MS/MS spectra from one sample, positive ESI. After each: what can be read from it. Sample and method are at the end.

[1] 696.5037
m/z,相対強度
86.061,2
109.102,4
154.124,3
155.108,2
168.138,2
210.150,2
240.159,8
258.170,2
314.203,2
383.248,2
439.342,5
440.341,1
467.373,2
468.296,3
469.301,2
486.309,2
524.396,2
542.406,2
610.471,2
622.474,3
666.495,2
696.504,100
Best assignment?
Best ion formula, uncertain: C39H70NO9+. Confidence 0.80. tR 10.4 min.
Peak formulas, by exact mass: m/z 168.138 C10H18NO+; m/z 240.159 C13H22NO3+; m/z 258.170 C13H24NO4+; m/z 314.203 C24H26+•; m/z 439.342 C26H47O5+; m/z 467.373 C28H51O5+; m/z 468.296 C25H42NO7+; m/z 469.301 C25H43NO7+•; m/z 524.396 C30H54NO6+; m/z 542.406 C30H56NO7+; m/z 610.471 C35H64NO7+ (C4H6O2 lost); m/z 666.495 C38H68NO8+ (CH2O lost); m/z 696.504 precursor

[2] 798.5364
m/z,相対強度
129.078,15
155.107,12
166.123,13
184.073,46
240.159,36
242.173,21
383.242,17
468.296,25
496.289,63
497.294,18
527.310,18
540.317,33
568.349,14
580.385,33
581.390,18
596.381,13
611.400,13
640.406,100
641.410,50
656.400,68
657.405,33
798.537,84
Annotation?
By mass alone: 166.123 C10H16NO+, 155.107 C9H15O2+. tR 10.0 min.

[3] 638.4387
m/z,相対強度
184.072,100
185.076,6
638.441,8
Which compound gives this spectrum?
Tentatively the lipid PC O-24:1;O2 (C32H64NO9P, [M+H]+). Confidence 0.73. tR 7.3 min.

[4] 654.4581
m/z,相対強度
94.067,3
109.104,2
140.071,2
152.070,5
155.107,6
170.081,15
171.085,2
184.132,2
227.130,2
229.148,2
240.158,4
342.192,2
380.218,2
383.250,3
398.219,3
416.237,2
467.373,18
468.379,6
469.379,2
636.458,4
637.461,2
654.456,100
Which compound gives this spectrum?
By mass alone: 170.081 C8H12NO3+, 140.071 C7H10NO2+. tR 10.2 min.

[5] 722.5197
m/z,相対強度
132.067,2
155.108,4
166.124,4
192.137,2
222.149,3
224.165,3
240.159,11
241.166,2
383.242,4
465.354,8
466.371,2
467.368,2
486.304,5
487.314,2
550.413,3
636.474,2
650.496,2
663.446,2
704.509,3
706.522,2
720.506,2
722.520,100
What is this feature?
Mass differences fit H2O to 704.509, C3H9N to 663.446. tR 10.3 min.

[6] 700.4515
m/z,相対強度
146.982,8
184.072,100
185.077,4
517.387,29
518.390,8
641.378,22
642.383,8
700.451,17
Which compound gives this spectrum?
Best ion formula, uncertain: C35H68NNaO9P+. Confidence 0.62. tR 8.7 min.
Peak formulas, by exact mass: m/z 146.982 C2H5NaO4P+; m/z 641.378 C32H59NaO9P+ (C3H9N lost); m/z 700.451 precursor

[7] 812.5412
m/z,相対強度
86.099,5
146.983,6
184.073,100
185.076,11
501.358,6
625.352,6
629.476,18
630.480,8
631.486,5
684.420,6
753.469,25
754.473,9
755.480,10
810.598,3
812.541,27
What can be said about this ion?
Best ion formula, uncertain: C42H80NNaO10P+. Likely class: Glycerophospholipids. Confidence 0.62. tR 9.4 min.
Peak formulas, by exact mass: m/z 631.486 C39H68O4P+; m/z 684.420 C34H64NNaO9P+; m/z 753.469 C39H71NaO10P+ (C3H9N lost); m/z 755.480 C39H73NaO10P+ (C3H7N lost); m/z 812.541 precursor

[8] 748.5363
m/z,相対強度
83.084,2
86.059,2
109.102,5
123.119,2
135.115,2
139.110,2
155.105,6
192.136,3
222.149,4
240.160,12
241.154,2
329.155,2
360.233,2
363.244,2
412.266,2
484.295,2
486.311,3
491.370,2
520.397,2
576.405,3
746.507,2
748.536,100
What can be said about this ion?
By mass alone: 109.102 C8H13+. tR 10.4 min.

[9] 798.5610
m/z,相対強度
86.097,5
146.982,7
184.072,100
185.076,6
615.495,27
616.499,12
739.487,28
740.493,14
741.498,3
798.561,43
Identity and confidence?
Mass differences fit C3H9N to 739.487. By mass alone: 86.097 C5H12N+. tR 9.0 min.

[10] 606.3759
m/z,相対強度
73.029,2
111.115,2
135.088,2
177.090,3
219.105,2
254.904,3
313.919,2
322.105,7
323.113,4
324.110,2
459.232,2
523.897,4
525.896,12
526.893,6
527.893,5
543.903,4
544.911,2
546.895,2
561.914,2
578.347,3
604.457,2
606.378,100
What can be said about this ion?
Mass differences fit C2H4 to 578.347. By mass alone: 73.029 C3H5O2+. tR 10.6 min.

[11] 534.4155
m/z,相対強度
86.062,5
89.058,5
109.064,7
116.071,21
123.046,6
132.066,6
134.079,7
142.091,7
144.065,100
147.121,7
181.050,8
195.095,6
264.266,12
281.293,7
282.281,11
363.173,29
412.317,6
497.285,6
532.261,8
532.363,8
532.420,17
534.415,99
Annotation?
Best ion formula, uncertain: C32H56NO5+. Confidence 0.62. tR 9.6 min.
Peak formulas, by exact mass: m/z 109.064 C7H9O+; m/z 116.071 C5H10NO2+; m/z 132.066 C5H10NO3+; m/z 144.065 C6H10NO3+; m/z 181.050 C9H9O4+; m/z 534.415 precursor

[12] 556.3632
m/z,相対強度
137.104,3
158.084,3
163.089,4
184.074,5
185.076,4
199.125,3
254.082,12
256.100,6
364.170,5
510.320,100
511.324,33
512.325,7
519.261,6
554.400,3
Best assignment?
Best ion formula, uncertain: C33H50NO6+. Another ion of the same compound would help confirm this. Confidence 0.74. tR 10.1 min.
Peak formulas, by exact mass: m/z 254.082 C15H12NO3+; m/z 510.320 C31H44NO5+ (C2H6O lost)

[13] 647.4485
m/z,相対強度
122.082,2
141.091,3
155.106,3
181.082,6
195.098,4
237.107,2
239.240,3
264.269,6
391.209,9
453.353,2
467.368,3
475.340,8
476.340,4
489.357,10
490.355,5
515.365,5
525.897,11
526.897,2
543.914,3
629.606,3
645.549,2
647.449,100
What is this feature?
By mass alone: 122.082 C4H12NO3+. tR 10.4 min.

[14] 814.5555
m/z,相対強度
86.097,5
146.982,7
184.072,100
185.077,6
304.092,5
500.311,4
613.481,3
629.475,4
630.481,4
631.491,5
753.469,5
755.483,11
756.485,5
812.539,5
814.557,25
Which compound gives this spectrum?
Tentatively the lipid PC 36:4;O2 (C44H80NO10P, [M+H]+). Confidence 0.61. tR 9.0 min.
Peak formulas, by exact mass: m/z 86.097 C5H12N+; m/z 631.491 C39H67O6+; m/z 755.483 C41H72O10P+ (C3H9N lost); m/z 814.557 precursor

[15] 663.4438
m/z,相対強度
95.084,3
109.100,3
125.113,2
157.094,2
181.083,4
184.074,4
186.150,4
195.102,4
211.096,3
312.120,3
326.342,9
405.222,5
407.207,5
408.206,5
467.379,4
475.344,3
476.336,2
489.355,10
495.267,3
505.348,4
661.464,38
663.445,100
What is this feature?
By mass alone: 109.100 C8H13+. tR 10.0 min.

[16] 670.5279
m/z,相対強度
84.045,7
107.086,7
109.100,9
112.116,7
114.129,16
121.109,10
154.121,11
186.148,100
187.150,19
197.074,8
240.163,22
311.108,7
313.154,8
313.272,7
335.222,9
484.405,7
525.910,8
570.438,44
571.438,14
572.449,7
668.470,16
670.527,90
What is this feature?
Unassigned. tR 10.4 min.

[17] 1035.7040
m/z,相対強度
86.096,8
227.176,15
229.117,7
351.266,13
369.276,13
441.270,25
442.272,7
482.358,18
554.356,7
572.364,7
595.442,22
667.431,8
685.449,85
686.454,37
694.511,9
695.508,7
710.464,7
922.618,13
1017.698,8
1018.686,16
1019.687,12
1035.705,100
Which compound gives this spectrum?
Tentatively Halobacillin, CCCCCCCCCCCCC1CC(=O)NC(CCC(N)=O)C(=O)NC(CC(C)C)C(=O)NC(CC(C)C)C(=O)NC(C(C)C)C(=O)NC(CC(=O)O)C(=O)NC(CC(C)C)C(=O)NC(C(C)CC)C(=O)O1 or a related isomer (C53H94N8O12, [M+H]+). Likely class: Peptidomimetics. Confidence 0.52. tR 9.2 min.
Peak formulas, by exact mass: m/z 86.096 C5H12N+; m/z 227.176 C12H23N2O2+; m/z 229.117 C10H17N2O4+; m/z 922.618 C47H84N7O11+; m/z 1017.698 C53H93N8O11+ (H2O lost); m/z 1019.687 C53H93N7O12+•; m/z 1035.705 precursor

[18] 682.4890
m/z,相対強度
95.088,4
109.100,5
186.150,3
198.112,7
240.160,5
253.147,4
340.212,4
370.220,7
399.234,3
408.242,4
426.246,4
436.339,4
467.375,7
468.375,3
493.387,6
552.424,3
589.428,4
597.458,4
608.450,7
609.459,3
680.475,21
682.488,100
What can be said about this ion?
Best ion formula, uncertain: C38H68NO9+. Confidence 0.52. tR 10.3 min.
Peak formulas, by exact mass: m/z 109.100 C8H13+; m/z 198.112 C10H16NO3+; m/z 240.160 C13H22NO3+; m/z 253.147 C17H19NO+•; m/z 340.212 C18H30NO5+; m/z 467.375 C28H51O5+; m/z 493.387 C30H53O5+; m/z 552.424 C32H58NO6+; m/z 589.428 C32H61O9+ (C6H7N lost); m/z 597.458 C34H63NO7+•; m/z 608.450 C35H62NO7+ (C3H6O2 lost); m/z 609.459 C35H63NO7+•; m/z 682.488 precursor

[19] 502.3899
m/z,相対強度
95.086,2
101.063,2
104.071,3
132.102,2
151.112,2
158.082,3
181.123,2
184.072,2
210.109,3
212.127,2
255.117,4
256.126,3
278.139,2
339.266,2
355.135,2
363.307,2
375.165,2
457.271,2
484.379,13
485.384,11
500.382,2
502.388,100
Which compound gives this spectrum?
Best ion formula, uncertain: C31H52NO4+. Confidence 0.78. tR 10.2 min.
Peak formulas, by exact mass: m/z 95.086 C7H11+; m/z 104.071 C4H10NO2+; m/z 132.102 C6H14NO2+; m/z 151.112 C10H15O+; m/z 158.082 C7H12NO3+; m/z 212.127 C11H18NO3+; m/z 278.139 C15H20NO4+; m/z 484.379 C31H50NO3+ (H2O lost); m/z 485.384 C31H51NO3+•

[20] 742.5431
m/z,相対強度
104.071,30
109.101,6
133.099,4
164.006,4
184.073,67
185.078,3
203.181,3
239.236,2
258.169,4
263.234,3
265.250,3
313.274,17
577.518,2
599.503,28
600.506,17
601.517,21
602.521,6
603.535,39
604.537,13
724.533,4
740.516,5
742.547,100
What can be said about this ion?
By mass alone: 109.101 C8H13+, 104.071 C4H10NO2+. Candidate ion formulas, none certain: C39H77NNaO10+ 0.41. tR 8.7 min.

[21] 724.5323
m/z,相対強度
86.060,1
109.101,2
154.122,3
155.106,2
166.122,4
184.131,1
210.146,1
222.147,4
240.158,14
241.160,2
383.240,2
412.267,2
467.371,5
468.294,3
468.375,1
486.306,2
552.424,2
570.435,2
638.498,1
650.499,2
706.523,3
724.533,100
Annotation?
Mass differences fit H2O to 706.523. By mass alone: 109.101 C8H13+, 86.060 C4H8NO+. tR 10.8 min.

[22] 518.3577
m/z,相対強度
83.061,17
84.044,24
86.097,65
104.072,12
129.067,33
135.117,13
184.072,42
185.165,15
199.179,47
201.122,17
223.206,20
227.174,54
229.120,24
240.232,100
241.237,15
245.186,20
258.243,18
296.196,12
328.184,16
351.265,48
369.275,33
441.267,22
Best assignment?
By mass alone: 135.117 C10H15+, 86.097 C5H12N+, 84.044 C4H6NO+, 83.061 C4H7N2+. tR 9.2 min.

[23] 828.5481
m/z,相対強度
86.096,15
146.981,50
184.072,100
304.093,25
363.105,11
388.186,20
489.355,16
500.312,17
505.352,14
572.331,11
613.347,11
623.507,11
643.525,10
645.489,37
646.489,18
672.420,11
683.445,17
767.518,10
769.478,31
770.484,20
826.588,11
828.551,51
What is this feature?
Best ion formula, uncertain: C46H80NNaO8P+. Likely class: Glycerophospholipids. Confidence 0.65. tR 12.9 min.
Peak formulas, by exact mass: m/z 86.096 C5H12N+; m/z 146.981 C2H5NaO4P+; m/z 304.093 C10H20NNaO6P+; m/z 613.347 C33H53NNaO6P+•; m/z 683.445 C39H65NaO6P+; m/z 769.478 C43H71NaO8P+ (C3H9N lost); m/z 770.484 C43H72NaO8P+•; m/z 828.551 precursor

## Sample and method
MS platform: impact
Study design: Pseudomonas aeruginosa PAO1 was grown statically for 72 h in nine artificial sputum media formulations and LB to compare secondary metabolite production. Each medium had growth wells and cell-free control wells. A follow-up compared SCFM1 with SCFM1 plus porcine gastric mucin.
Run type: medium control
Setting: static 24-well plate, 37 C
Time: 72 h
Medium: Soothill artificial sputum medium
Data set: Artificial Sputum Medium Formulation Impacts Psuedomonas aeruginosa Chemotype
Tags: artificial sputum medium, ASM, Biofilm
